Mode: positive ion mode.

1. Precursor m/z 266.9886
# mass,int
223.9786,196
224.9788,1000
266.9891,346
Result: Likely inorganic or metal-containing ion. (p = 0.80). RT 4148 s.

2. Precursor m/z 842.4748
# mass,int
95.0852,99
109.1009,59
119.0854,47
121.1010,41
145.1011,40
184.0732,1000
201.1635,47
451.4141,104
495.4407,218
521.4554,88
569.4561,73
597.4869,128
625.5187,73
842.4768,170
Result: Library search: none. No confident formula. By mass alone: 109.1009 C8H13+, 95.0852 C7H11+. RT 4115 s.

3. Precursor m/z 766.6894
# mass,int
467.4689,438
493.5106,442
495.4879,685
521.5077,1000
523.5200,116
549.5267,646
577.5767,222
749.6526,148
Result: Ion formula C47H92NO6+; adduct and structure open. A better scan would help confirm this. RT 4116 s.

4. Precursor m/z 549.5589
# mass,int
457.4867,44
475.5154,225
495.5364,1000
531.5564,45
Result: Ion formula probably C37H73O2+. A better scan would help confirm this. Much of the strong signal is not assigned to this ion. RT 4092 s.

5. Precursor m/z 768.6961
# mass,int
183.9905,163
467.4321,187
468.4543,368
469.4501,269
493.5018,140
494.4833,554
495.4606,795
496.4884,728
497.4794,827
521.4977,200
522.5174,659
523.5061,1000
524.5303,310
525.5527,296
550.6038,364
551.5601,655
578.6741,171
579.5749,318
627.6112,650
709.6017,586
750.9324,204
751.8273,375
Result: Ion formula probably C47H92NO6+. The selected precursor is its M+2 isotope peak. RT 4122 s.

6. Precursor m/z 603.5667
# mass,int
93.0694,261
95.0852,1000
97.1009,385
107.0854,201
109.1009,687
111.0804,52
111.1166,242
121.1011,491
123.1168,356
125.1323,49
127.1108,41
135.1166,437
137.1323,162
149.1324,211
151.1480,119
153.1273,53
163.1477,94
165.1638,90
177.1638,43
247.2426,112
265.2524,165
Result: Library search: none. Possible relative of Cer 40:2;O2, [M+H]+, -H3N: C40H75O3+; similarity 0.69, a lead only. Formula candidates: C35H75N2O5+ (score 0.47, explains 100%). By mass alone: 165.1638 C12H21+, 163.1477 C12H19+, 153.1273 C10H17O+, 151.1480 C11H19+, 149.1324 C11H17+, 137.1323 C10H17+, 135.1166 C10H15+, 123.1168 C9H15+, 121.1011 C9H13+, 111.1166 C8H15+, 111.0804 C7H11O+, 109.1009 C8H13+, 107.0854 C8H11+, 97.1009 C7H13+, 95.0852 C7H11+, 93.0694 C7H9+. RT 4130 s.

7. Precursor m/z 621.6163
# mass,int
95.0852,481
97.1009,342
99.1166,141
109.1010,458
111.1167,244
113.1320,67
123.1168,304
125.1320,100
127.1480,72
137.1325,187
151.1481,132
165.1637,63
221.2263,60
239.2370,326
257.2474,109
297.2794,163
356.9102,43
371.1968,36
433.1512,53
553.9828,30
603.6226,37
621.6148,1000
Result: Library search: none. Formula candidates: C41H81O3+ (score 0.83, explains 89%). The first would be C41H80O3 as [M+H]+. Assuming C41H81O3+: fragment formulas: 297.2794 C19H37O2+, 257.2474 C16H33O2+, 239.2370 C16H31O+, 221.2263 C16H29+, 165.1637 C12H21+, 151.1481 C11H19+, 137.1325 C10H17+, 127.1480 C9H19+, 125.1320 C9H17+, 123.1168 C9H15+, 113.1320 C8H17+, 111.1167 C8H15+, 109.1010 C8H13+, 99.1166 C7H15+, 97.1009 C7H13+, 95.0852 C7H11+. RT 4093 s.

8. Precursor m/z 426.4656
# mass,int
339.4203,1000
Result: Ion formula C28H60NO+; adduct and structure open. A better scan would help confirm this. Much of the strong signal is not assigned to this ion. RT 4091 s.

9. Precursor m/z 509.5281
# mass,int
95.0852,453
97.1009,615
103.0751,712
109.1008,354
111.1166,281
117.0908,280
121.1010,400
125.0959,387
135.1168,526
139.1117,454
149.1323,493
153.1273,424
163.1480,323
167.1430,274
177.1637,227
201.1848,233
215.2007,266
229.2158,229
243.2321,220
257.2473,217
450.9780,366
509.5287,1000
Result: Tentatively Methyl Tritriacontanoate, CCCCCCCCCCCCCCCCCCCCCCCCCCCCCCCCC(=O)OC or a related isomer (C34H68O2, [M+H]+). Class: Fatty Acyls. (p = 0.51). RT 4128 s.
Structure candidates for C34H68O2 [M+H]+, most likely first: Methyl Tritriacontanoate, CCCCCCCCCCCCCCCCCCCCCCCCCCCCCCCCC(=O)OC: 14% | decyl tetracosanoate, CCCCCCCCCCCCCCCCCCCCCCCC(=O)OCCCCCCCCCC: 8% | octyl hexacosanoate, CCCCCCCCCCCCCCCCCCCCCCCCCC(=O)OCCCCCCCC: 6% | not listed: 72%
Annotated peaks: 509.5287 C34H69O2+ (precursor) | 257.2473 C16H33O2+ | 243.2321 C15H31O2+ | 229.2158 C14H29O2+ | 215.2007 C13H27O2+ | 201.1848 C12H25O2+ | 177.1637 C13H21+ | 167.1430 C11H19O+ | 163.1480 C12H19+ | 153.1273 C10H17O+ | 149.1323 C11H17+ | 139.1117 C9H15O+ | 135.1168 C10H15+ | 125.0959 C8H13O+ | 121.1010 C9H13+ | 117.0908 C6H13O2+ | 111.1166 C8H15+ | 109.1008 C8H13+ | 103.0751 C5H11O2+ | 97.1009 C7H13+ | 95.0852 C7H11+

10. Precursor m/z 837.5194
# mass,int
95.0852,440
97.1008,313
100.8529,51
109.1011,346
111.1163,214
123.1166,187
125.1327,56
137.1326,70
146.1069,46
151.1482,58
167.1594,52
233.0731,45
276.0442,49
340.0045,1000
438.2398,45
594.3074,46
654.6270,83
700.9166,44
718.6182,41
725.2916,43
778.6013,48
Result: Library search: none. No confident formula. By mass alone: 151.1482 C11H19+, 137.1326 C10H17+, 125.1327 C9H17+, 123.1166 C9H15+, 111.1163 C8H15+, 109.1011 C8H13+, 97.1008 C7H13+, 95.0852 C7H11+. RT 4114 s.

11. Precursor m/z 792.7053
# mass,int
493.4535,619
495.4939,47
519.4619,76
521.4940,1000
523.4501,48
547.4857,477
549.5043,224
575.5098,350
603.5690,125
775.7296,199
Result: Ion formula probably C49H94NO6+. RT 4119 s.

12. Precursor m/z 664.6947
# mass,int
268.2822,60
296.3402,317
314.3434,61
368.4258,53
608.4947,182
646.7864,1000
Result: Ion formula C44H90NO2+; adduct and structure open. A better scan would help confirm this. Much of the strong signal is not assigned to this ion. RT 4093 s.

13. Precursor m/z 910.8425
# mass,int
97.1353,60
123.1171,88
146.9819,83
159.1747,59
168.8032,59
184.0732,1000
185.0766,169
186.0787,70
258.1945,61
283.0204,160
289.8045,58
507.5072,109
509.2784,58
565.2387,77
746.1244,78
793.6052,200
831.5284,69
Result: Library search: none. No confident formula. By mass alone: 159.1747 C10H23O+, 123.1171 C9H15+. RT 4153 s.

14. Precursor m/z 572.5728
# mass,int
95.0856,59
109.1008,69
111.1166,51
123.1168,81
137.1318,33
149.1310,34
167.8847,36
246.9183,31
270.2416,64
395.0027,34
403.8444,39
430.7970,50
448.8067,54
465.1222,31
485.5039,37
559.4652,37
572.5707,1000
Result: Ion formula probably C37H75NNaO+. This ion alone may not settle the call. RT 4139 s.

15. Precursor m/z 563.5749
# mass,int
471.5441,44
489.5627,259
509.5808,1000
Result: Likely inorganic or metal-containing ion. (p = 0.80). RT 4127 s.

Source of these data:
Sample origin: Homo sapiens
MS platform: LTQ Orbitrap Velos
Run details: method: lipidomics, positive mode; time: 12 hours; material: Calu-3 2B4 cells; treatment: MERS-CoV expressing RFP infection
Title: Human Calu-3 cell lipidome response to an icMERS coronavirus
